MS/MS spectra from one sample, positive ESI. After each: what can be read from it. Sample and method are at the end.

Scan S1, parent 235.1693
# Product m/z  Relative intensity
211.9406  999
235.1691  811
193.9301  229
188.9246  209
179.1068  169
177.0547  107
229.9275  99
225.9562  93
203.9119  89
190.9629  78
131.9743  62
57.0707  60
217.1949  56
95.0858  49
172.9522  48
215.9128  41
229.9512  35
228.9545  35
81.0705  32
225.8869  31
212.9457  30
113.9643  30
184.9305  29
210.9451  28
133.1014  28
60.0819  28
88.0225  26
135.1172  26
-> Tentative composition C15H23O2+. A better scan would help confirm this. Much of the strong signal is not assigned to this ion. Observed at 1.1 min.

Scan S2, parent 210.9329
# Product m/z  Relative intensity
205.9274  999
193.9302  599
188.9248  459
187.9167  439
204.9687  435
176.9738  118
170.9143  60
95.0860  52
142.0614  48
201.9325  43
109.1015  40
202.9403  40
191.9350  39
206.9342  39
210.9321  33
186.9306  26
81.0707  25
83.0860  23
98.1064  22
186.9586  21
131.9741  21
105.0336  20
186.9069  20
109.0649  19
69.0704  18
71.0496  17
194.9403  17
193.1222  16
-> Reads as inorganic or metal-containing ion. Estimated probability 0.80. Observed at 1.0 min.

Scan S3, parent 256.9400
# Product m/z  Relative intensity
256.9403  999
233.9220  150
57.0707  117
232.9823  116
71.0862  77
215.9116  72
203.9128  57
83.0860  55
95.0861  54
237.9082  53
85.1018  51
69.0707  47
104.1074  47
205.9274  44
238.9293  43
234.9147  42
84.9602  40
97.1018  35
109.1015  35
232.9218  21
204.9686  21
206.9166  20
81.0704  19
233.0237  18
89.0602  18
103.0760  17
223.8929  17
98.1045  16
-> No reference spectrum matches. Formula: undetermined. Losses from the precursor: H2O to 238.9293. Observed at 1.2 min.

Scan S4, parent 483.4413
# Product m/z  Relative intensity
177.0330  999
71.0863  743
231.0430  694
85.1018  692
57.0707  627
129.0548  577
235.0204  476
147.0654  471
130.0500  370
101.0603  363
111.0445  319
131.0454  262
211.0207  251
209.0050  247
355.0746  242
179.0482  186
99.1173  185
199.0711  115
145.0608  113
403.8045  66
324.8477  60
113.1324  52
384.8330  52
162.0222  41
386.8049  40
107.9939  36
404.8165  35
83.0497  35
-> Likely formula C30H58O4 ([M+H]+, ion C30H59O4+). Class: Fatty Acyls. Estimated probability 0.85. Observed at 1.0 min.
Assigned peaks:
57.0707 C4H9+
71.0863 C5H11+
85.1018 C6H13+
99.1173 C7H15+
101.0603 C5H9O2+
111.0445 C6H7O2+
113.1324 C8H17+
129.0548 C6H9O3+
147.0654 C6H11O4+

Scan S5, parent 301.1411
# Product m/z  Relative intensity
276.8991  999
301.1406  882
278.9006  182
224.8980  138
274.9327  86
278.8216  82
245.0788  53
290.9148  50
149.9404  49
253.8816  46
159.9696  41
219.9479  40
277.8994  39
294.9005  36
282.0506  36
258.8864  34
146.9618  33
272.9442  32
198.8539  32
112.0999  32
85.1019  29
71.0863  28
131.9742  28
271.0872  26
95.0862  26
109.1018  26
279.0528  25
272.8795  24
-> Tentative composition C16H22NaO4+. A better scan would help confirm this. Observed at 1.1 min.

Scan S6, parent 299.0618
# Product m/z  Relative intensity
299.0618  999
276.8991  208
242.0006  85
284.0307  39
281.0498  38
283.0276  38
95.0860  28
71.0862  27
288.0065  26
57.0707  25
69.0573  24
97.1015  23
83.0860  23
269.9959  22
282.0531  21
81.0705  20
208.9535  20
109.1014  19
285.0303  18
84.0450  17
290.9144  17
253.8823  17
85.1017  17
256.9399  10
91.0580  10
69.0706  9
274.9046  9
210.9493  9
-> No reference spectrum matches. Formula: undetermined. By mass alone: 97.1015 C7H13+, 95.0860 C7H11+, 85.1017 C6H13+, 84.0450 C4H6NO+, 83.0860 C6H11+, 81.0705 C6H9+, 71.0862 C5H11+, 57.0707 C4H9+. Observed at 1.0 min.

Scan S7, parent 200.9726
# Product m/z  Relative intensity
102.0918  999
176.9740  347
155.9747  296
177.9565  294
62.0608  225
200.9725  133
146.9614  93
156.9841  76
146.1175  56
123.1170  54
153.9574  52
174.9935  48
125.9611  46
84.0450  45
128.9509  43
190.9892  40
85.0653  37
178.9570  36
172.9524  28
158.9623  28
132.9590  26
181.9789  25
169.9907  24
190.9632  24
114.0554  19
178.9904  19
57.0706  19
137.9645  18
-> Reads as inorganic or metal-containing ion. Estimated probability 0.80. Observed at 1.0 min.

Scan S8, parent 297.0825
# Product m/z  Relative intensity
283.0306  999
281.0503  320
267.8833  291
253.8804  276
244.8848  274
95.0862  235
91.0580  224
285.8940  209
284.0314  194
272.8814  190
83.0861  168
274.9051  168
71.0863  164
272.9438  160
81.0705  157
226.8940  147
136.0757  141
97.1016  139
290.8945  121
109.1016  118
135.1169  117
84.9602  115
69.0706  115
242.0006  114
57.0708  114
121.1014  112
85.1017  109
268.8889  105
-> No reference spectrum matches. Formula: undetermined. By mass alone: 95.0862 C7H11+, 85.1017 C6H13+, 83.0861 C6H11+, 81.0705 C6H9+, 71.0863 C5H11+, 69.0706 C5H9+. Observed at 1.0 min.

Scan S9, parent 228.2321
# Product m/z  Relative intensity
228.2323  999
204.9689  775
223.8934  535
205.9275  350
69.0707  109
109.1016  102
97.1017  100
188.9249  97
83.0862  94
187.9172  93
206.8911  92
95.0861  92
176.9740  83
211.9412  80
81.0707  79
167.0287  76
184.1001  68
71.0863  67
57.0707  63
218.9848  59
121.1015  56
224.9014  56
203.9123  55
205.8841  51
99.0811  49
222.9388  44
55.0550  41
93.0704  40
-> Likely formula C14H26O ([M+NH4]+, ion C14H30NO+). Much of the strong signal is not assigned to this ion. Observed at 1.1 min.

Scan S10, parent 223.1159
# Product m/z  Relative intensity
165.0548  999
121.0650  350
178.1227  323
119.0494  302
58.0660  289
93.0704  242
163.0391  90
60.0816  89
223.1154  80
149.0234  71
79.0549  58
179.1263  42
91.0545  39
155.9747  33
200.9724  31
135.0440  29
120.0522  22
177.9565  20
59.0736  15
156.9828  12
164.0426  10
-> Ion formula C12H16NO3+; adduct and structure open. The selected precursor is its M+1 isotope peak. Estimated probability 0.93. Observed at 1.1 min.

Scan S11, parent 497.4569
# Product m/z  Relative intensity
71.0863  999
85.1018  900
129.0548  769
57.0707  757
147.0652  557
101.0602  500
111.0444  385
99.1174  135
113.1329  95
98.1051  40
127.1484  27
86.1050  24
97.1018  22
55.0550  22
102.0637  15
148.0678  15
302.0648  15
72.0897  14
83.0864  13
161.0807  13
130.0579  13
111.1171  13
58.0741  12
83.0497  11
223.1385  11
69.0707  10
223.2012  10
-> Ion formula C31H61O4+; adduct and structure open. A better scan would help confirm this. Estimated probability 0.92. Observed at 1.1 min.
Assigned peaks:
57.0707 C4H9+
71.0863 C5H11+
85.1018 C6H13+
99.1174 C7H15+
101.0602 C5H9O2+
111.0444 C6H7O2+
113.1329 C8H17+
129.0548 C6H9O3+
147.0652 C6H11O4+

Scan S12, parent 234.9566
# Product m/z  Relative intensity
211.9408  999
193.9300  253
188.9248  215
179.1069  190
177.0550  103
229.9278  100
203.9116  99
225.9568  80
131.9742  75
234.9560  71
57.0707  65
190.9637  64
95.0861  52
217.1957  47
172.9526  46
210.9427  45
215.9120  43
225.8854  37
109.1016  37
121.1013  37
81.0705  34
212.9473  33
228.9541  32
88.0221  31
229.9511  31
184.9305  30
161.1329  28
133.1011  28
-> Reads as inorganic or metal-containing ion. Estimated probability 0.80. Observed at 1.2 min.

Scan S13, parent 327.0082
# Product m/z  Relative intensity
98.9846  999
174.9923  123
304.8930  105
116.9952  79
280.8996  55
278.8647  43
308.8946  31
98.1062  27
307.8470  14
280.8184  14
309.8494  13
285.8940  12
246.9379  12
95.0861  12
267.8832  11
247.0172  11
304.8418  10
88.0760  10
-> Ion formula C9H19Cl3O4P+; adduct and structure open. Observed at 1.1 min.

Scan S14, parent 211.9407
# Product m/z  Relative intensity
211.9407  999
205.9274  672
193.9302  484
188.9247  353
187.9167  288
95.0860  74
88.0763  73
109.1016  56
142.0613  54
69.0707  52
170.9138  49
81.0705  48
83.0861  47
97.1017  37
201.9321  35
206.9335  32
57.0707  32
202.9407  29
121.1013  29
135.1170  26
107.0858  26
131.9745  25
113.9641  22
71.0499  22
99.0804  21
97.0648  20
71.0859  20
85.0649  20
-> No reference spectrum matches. Formula: undetermined. Losses from the precursor: H2O to 193.9302. Observed at 1.2 min.

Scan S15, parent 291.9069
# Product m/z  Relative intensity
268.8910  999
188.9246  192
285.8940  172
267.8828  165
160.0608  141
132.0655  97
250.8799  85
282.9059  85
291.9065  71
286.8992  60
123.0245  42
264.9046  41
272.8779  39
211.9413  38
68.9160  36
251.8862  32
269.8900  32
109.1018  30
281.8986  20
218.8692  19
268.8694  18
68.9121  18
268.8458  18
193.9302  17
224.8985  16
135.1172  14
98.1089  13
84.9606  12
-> Reads as inorganic or metal-containing ion. Estimated probability 0.80. Observed at 1.2 min.

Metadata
Source: Mus musculus
MS platform: Q Exactive Plus
Study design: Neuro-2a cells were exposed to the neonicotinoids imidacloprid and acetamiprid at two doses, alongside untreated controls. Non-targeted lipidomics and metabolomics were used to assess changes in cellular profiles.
Treatment: imidacloprid
Material: cells
Strain: Neuro-2a
Study: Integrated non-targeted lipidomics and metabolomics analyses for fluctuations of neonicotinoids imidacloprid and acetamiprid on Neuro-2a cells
